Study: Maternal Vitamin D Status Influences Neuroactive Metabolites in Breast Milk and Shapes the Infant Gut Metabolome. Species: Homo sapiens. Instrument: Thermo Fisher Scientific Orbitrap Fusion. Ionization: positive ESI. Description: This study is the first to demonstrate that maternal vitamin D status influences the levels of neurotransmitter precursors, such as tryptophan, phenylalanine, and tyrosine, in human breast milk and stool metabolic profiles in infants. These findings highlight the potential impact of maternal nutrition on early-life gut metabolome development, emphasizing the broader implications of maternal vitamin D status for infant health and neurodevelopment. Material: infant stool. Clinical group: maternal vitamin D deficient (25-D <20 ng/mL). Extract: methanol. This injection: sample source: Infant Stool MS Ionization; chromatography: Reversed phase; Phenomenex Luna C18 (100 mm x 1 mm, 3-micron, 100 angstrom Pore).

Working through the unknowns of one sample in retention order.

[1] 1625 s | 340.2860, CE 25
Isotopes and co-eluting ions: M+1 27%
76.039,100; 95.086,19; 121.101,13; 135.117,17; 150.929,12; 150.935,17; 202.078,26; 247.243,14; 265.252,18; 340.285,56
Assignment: Fragments with one fitting formula: 135.117 C10H15+, 95.086 C7H11+, 76.039 C2H6NO2+. No formula scored well. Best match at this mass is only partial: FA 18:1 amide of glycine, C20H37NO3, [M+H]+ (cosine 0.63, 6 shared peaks).

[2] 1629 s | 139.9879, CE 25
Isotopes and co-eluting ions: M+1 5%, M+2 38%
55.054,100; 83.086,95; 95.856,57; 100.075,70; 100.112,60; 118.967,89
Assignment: Reads as inorganic or metal-containing ion. This scan alone may not settle the call.

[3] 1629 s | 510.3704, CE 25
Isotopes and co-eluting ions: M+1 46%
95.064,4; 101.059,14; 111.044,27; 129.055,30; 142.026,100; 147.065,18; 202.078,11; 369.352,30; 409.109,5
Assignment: Losses from the precursor: C2H8NO4P to 369.352. Fragment formulas: 369.352 C27H45+, 142.026 C2H9NO4P+. Tentatively CC(C)CCCC(C)C1CCC2C3CC=C4CC(OP(=O)(O)OCCN)CCC4(C)C3CCC12C or a related isomer (C29H52NO4P, [M+H]+).
Possible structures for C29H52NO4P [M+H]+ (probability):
  CC(C)CCCC(C)C1CCC2C3CC=C4CC(OP(=O)(O)OCCN)CCC4(C)C3CCC12C 0.43
  not listed 0.57

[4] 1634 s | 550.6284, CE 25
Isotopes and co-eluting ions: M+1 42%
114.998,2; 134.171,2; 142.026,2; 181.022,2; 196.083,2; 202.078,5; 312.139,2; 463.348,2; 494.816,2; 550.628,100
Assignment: Ion formula probably C38H80N+. This scan alone may not settle the call.

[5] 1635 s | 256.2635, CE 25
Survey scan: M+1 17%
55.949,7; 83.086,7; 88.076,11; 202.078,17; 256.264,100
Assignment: Composition C16H34NO+; not identified further.

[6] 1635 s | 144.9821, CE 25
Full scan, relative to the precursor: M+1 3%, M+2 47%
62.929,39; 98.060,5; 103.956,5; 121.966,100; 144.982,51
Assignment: Reads as inorganic or metal-containing ion.

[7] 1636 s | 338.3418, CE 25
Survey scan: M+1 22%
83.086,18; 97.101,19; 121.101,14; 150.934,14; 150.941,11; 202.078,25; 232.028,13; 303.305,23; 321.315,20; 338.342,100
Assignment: Losses from the precursor: NH3 to 321.315, H2O + NH3 to 303.305. Fragments: 321.315 C22H41O+, 303.305 C22H39+, 97.101 C7H13+. Composition C22H44NO+; not identified further.

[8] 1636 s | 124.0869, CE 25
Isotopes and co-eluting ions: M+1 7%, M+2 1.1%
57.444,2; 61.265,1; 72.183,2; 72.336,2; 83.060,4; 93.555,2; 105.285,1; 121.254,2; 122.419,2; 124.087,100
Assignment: Composition C6H10N3+; not identified further. This scan alone may not settle the call.

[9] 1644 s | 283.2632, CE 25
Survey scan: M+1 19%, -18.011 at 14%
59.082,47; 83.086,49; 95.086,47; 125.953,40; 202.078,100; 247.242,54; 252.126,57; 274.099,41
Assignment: Losses from the precursor: 2 H2O to 247.242. Fragment formulas: 247.242 C18H31+, 83.086 C6H11+. Likely formula C18H34O2 ([M+H]+, ion C18H35O2+). Some main peaks are unassigned, so the spectrum may be mixed.

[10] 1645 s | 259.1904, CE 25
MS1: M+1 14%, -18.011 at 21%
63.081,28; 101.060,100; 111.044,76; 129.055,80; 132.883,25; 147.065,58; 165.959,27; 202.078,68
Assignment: Peaks explained: 147.065 C6H11O4+, 129.055 C6H9O3+, 111.044 C6H7O2+, 101.060 C5H9O2+. [M+H]+ of C14H26O4; probably Mono(2-ethylhexyl) adipate, CCCCC(CC)COC(=O)CCCCC(=O)O or a near isomer. Likely class: Fatty Acyls.
Possible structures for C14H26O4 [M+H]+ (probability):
  Mono(2-ethylhexyl) adipate, CCCCC(CC)COC(=O)CCCCC(=O)O 0.19
  Diisobutyl adipate, CC(C)COC(=O)CCCCC(=O)OCC(C)C 0.04
  not listed 0.77

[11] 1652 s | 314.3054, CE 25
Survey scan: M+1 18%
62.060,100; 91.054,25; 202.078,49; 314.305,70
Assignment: Tentatively Heptadecanoyl Ethanolamide, CCCCCCCCCCCCCCCCC(=O)NCCO or a related isomer (C19H39NO2, [M+H]+).

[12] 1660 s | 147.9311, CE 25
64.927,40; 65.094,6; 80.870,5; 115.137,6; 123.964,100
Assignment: Reads as inorganic or metal-containing ion.

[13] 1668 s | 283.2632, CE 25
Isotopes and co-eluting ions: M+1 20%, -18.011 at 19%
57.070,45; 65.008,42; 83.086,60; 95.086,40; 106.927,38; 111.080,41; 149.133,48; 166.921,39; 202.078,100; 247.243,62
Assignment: Losses from the precursor: 2 H2O to 247.243. Fragment formulas: 247.243 C18H31+, 149.133 C11H17+, 83.086 C6H11+, 57.070 C4H9+. Ion formula probably C18H35O2+.
Possible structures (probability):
  10(S)-Hydroxyoctadecanoic acid, CCCCCCCCC(O)CCCCCCCCC(=O)O as [M+H-H2O]+ 0.13
  5-tetradecyloxolan-2-one, CCCCCCCCCCCCCCC1CCC(=O)O1 as [M+H]+ 0.06
  2-hydroxyoctadecanoate, CCCCCCCCCCCCCCCCC(O)C(=O)O as [M+H-H2O]+ 0.03
  not listed 0.78

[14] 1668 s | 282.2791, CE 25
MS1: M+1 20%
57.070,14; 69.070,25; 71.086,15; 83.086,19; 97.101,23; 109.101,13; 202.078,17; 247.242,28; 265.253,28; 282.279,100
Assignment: Losses from the precursor: NH3 to 265.253, H2O + NH3 to 247.242. Peaks explained: 265.253 C18H33O+, 247.242 C18H31+, 97.101 C7H13+, 69.070 C5H9+. A weak lead: FA 18:1 amide, C18H35NO, [M+H]+.

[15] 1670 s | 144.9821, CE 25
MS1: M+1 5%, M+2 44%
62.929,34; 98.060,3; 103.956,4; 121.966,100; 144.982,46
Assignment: Reads as inorganic or metal-containing ion.
